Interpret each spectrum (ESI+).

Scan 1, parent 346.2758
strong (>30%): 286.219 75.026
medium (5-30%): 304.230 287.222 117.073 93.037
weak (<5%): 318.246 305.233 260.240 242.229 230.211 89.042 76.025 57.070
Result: Precursor loses C3H6 to 304.230. Tentative formulas, best first: C19H40NO2S+ (score 0.13, explains 82%). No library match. RT 712 s.

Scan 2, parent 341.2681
strong (>30%): 301.141 277.252 [C19H33O+ loss of CH2O2 + H2O] 259.241 [C19H31+ loss of CH6O4] 75.026
medium (5-30%): 305.247 [C20H33O2+ loss of 2 H2O] 245.227 [C18H29+ loss of C2H8O4] 189.163 161.132 [C12H17+] 133.101 [C10H13+] 109.101 [C8H13+] 95.086 [C7H11+] 81.070 [C6H9+] 69.070 [C5H9+] 67.054 [C5H7+]
Result: Likely formula C20H36O4 ([M+H]+, ion C20H37O4+). RT 712 s.

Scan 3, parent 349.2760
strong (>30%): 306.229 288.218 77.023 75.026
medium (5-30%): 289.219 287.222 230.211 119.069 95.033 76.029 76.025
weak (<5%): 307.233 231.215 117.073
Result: Low-mass fragments fit 119.069 C5H11O3+, 77.023 C2H5O3+. Formula: undetermined. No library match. RT 712 s.

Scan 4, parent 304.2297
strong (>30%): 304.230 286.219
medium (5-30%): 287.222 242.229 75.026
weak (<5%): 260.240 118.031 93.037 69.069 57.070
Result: Precursor loses H2O to 286.219. Tentative formulas, best first: C16H34NO2S+ (score 0.37, explains 78%). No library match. RT 713 s.

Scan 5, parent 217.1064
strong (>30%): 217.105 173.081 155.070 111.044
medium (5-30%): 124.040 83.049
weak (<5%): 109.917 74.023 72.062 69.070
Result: Tentative formulas, best first: C10H17O5+ (score 0.69, explains 75%). Top candidate: [M+H]+ of C10H16O5. Under C10H17O5+: fragments: 173.081 C8H13O4+, 155.070 C8H11O3+, 111.044 C6H7O2+, 83.049 C5H7O+, 69.070 C5H9+. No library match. RT 718 s.

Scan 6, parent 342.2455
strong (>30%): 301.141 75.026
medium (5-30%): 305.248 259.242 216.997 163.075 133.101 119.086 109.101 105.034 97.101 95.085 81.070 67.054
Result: Low-mass fragments fit 133.101 C10H13+, 119.086 C9H11+, 109.101 C8H13+, 97.101 C7H13+, 95.085 C7H11+, 81.070 C6H9+, 67.054 C5H7+. Formula: undetermined. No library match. RT 719 s.

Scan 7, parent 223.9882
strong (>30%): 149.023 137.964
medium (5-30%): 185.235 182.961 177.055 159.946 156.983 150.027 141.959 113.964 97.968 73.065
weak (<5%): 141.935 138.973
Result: Likely inorganic or metal-containing ion. RT 722 s.

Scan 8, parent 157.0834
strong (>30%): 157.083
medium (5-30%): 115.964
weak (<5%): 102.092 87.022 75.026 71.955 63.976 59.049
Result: The ion is C6H14NaO3+. Another ion of the same compound would help confirm this. RT 724 s.

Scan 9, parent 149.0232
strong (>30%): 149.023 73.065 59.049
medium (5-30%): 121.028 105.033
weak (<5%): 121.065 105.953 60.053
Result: The ion is C8H5O3+. A better scan would help confirm this. RT 724 s.

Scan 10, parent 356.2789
strong (>30%): 249.184 177.091 [C11H13O2+] 176.120 [C12H16O+•] 161.096 [C11H13O+]
medium (5-30%): 245.944 180.890 133.102 [C10H13+] 118.078 93.002 75.026
weak (<5%): 82.989 79.940
Result: [M+NH4]+ of C20H34O4; best candidate, uncertain: 1,4-bis(2-tert-butylperoxypropan-2-yl)benzene, CC(C)(C)OOC(C)(C)c1ccc(C(C)(C)OOC(C)(C)C)cc1. RT 727 s.
Chance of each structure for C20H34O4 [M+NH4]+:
1,4-bis(2-tert-butylperoxypropan-2-yl)benzene, CC(C)(C)OOC(C)(C)c1ccc(C(C)(C)OOC(C)(C)C)cc1 (0.55)
none of these (0.45)

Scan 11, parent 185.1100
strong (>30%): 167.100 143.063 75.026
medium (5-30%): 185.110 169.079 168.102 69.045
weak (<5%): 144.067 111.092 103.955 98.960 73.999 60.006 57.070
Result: Precursor loses H2O to 167.100, C3H6 to 143.063. Low-mass fragments fit 69.045 C3H5N2+. Formula: undetermined. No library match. RT 729 s.

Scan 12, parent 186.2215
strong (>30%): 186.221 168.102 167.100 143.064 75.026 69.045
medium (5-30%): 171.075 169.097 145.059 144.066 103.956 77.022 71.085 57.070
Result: Best ion formula, uncertain: C12H28N+. This spectrum alone may not be enough to confirm it. Much of the strong signal is not assigned to this ion. RT 730 s.

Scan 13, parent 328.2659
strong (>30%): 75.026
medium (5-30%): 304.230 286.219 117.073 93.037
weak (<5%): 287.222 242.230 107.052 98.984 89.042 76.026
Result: Precursor loses C3H6 to 286.219. Tentative formulas, best first: C19H38NOS+ (score 0.30, explains 73%). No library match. RT 737 s.

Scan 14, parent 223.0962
strong (>30%): 149.023 [C8H5O3+ loss of C4H10O]
medium (5-30%): 217.883 159.946 141.958 137.964
Result: Likely formula C12H14O4 ([M+H]+, ion C12H15O4+). RT 743 s.
Chance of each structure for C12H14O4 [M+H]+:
Diethyl phthalate, CCOC(=O)c1ccccc1C(=O)OCC (0.49)
Monobutyl phthalate, CCCCOC(=O)c1ccccc1C(=O)O (0.19)
none of these (0.32)

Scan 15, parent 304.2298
strong (>30%): 304.231 [C16H34NO2S+ precursor] 286.220 [C16H32NOS+ loss of H2O]
medium (5-30%): 287.223 242.230 75.026 [C3H7S+] 69.070 [C5H9+]
weak (<5%): 210.949 114.849 75.033
Result: Best ion formula, uncertain: C16H34NO2S+. A better scan would help confirm this. RT 745 s.
Chance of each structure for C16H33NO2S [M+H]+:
4-[[methyl(9-sulfanylnonyl)amino]methyl]oxan-4-ol, CN(CCCCCCCCCS)CC1(O)CCOCC1 (0.18)
none of these (0.82)

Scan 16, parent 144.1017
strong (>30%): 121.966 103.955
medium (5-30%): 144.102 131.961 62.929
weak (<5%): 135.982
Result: Best ion formula, uncertain: C7H14NO2+. Much of the strong signal is not assigned to this ion. RT 745 s.

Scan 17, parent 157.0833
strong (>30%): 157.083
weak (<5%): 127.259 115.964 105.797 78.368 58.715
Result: The ion is C6H14NaO3+. Another ion of the same compound would help confirm this. RT 745 s.

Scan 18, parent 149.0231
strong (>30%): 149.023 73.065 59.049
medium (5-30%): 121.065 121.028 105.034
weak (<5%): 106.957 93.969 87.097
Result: The ion is C8H5O3+. A better scan would help confirm this. RT 745 s.

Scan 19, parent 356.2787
strong (>30%): 249.184 177.090 [C11H13O2+] 176.119 [C12H16O+•] 161.096 [C11H13O+]
medium (5-30%): 225.078 118.077 [C9H10+•]
weak (<5%): 250.190 160.124 79.943 79.923
Result: Best ion formula, uncertain: C20H38NO4+. RT 749 s.

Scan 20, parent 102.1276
strong (>30%): 102.127 [C6H16N+ precursor]
medium (5-30%): 74.096 [C4H12N+ loss of C2H4] 59.061
weak (<5%): 60.044 58.065 [C3H8N+ loss of C3H8] 56.057
Result: The ion is C6H16N+. Class: Organonitrogen compounds. RT 754 s.

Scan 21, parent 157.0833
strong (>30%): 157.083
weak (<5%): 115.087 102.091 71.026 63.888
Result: The ion is C6H14NaO3+. Another ion of the same compound would help confirm this. RT 756 s.

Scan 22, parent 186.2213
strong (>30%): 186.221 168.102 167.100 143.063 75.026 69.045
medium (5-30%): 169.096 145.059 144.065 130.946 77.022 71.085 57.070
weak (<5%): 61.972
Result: Best ion formula, uncertain: C12H28N+. A better scan would help confirm this. Much of the strong signal is not assigned to this ion. RT 756 s.

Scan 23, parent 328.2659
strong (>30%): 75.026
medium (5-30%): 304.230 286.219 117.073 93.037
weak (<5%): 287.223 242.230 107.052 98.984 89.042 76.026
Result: Precursor loses C3H6 to 286.219. Tentative formulas, best first: C19H38NOS+ (score 0.28, explains 74%). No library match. RT 759 s.

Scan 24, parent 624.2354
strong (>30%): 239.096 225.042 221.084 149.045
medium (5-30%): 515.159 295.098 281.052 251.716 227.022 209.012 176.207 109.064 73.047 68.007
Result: Likely siloxane background ion. RT 761 s.

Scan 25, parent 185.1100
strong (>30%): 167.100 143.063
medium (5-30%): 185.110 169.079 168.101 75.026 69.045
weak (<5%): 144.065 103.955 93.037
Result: Precursor loses H2O to 167.100, C3H6 to 143.063. Low-mass fragments fit 69.045 C3H5N2+. Formula: undetermined. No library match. RT 764 s.

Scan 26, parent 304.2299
strong (>30%): 304.229 [C16H34NO2S+ precursor] 286.219 [C16H32NOS+ loss of H2O]
medium (5-30%): 287.222 286.248 242.230 75.026 [C3H7S+] 69.070 [C5H9+]
weak (<5%): 111.117 [C8H15+] 104.009
Result: Best ion formula, uncertain: C16H34NO2S+. A better scan would help confirm this. RT 766 s.
Chance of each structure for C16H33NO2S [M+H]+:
4-[[methyl(9-sulfanylnonyl)amino]methyl]oxan-4-ol, CN(CCCCCCCCCS)CC1(O)CCOCC1 (0.18)
none of these (0.82)

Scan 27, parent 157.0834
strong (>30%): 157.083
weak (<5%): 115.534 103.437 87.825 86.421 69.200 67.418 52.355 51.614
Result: The ion is C6H14NaO3+. Another ion of the same compound would help confirm this. RT 767 s.

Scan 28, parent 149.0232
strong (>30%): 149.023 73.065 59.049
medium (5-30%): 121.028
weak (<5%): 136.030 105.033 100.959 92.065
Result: The ion is C8H5O3+. RT 767 s.

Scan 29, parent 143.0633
strong (>30%): 143.063 [C6H11N2S+ precursor] 69.044 [C3H5N2+ loss of C3H6S]
medium (5-30%): 96.088 85.957 75.026 [C3H7S+ loss of C3H4N2] 73.891 70.012
Result: Likely formula C6H10N2S ([M+H]+, ion C6H11N2S+). A better scan would help confirm this. RT 776 s.
Chance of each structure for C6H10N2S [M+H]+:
3-imidazol-1-ylpropane-1-thiol, SCCCn1ccnc1 (0.23)
none of these (0.77)

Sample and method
Organisms in the study include: Aspergillaceae sp., Meruliaceae sp.
Instrument: Q Exactive Plus
Sample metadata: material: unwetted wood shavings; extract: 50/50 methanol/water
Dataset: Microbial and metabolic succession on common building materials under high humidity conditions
Keywords: metabolomics, built environment, wood
Accession: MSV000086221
